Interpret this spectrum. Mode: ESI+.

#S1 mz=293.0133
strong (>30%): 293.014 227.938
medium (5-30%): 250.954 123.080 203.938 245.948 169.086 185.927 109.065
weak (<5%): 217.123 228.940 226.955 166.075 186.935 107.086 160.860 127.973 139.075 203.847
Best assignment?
Composition C9H10N4NaO2S2+; not identified further. This ion alone may not settle the call. RT = 2.3 min

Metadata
MS platform: Q Exactive
Preparation in this study: Culture extracted with methanol-water (1:1), fractionated by C18 reversed-phase chromatography; fractions analysed on Q Exactive, ESI positive, C18 column, sulfadimethoxine internal standard.
Study design: Primary mouse neuronal cultures were fractionated by C18 reversed-phase chromatography and the collected fractions analysed by untargeted LC-MS/MS.
Run details: method: Q Exactive, C18 reverse phase, ESI positive, data-dependent MS/MS; run type: pooled QC
Dataset: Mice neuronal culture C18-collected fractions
